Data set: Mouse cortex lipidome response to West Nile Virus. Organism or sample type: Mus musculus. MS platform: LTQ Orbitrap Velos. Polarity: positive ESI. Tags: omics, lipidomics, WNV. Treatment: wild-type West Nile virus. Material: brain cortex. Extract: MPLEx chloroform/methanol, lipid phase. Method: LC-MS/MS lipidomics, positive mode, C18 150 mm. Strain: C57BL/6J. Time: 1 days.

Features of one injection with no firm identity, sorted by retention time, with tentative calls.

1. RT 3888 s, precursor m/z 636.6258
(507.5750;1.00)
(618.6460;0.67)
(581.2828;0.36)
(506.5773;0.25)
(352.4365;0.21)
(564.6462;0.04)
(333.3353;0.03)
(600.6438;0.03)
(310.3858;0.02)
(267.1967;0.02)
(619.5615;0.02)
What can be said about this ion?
Tentative composition C41H82NO3+. Confidence 0.57.

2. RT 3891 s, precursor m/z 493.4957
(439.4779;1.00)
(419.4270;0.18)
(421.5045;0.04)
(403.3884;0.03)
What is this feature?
Tentative composition C33H65O2+. This ion alone may not settle the call. Some main peaks are unassigned, so the spectrum may be mixed.

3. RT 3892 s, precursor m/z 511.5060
(493.4974;1.00) <C33H65O2+ (loss of H2O)>
(439.5057;0.14)
(455.3815;0.02)
Identity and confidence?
Tentative composition C33H67O3+. Confidence 0.82.

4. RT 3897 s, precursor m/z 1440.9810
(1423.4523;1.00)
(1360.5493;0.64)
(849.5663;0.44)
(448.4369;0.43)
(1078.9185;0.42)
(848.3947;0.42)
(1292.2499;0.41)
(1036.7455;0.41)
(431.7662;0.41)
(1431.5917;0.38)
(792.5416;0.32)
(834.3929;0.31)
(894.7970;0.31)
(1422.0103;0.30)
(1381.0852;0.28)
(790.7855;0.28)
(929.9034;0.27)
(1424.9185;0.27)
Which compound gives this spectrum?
Tentative composition C79H144NO17P2+. A better scan would help confirm this. Some main peaks are unassigned, so the spectrum may be mixed.

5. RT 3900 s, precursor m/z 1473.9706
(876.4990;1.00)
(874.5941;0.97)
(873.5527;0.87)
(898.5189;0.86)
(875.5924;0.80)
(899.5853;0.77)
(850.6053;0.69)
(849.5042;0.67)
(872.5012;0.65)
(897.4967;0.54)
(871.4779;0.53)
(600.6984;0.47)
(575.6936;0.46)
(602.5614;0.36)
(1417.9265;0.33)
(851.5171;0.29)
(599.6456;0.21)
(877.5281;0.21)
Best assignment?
Tentative composition C81H144NaO17P2+. A better scan would help confirm this. Some main peaks are unassigned, so the spectrum may be mixed.

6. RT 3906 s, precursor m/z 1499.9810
(274.9684;1.00) <C3H10NaO9P2+>
(1297.6819;0.29)
(256.9583;0.19) <C3H8NaO8P2+>
(276.9712;0.14)
(275.9723;0.13)
(1468.8774;0.10)
(902.7728;0.08)
(333.1439;0.07)
(1202.7869;0.07)
(162.0168;0.07)
(425.4052;0.07)
(194.9167;0.07)
(354.8723;0.07) <C3HO16P2+>
(718.4880;0.06)
(602.2036;0.06)
(906.1669;0.06)
(458.2623;0.06)
(95.0866;0.06)
Annotation?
Tentative composition C83H146NaO17P2+. A better scan would help confirm this. Confidence 0.71.

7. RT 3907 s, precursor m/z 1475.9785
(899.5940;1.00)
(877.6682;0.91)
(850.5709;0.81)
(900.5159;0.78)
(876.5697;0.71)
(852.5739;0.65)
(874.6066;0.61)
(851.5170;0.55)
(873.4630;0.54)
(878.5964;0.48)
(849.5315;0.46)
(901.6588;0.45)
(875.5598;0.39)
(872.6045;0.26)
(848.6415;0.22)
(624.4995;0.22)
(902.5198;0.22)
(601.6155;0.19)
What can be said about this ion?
Tentative composition C81H144NaO17P2+. What was isolated is the M+2 isotope of that ion.

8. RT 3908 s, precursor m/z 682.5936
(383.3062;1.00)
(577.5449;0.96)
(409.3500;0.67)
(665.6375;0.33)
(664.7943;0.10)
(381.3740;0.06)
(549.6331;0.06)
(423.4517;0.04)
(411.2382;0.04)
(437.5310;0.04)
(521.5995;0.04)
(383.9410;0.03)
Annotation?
Composition C41H80NO6+; not identified further. A better scan would help confirm this.
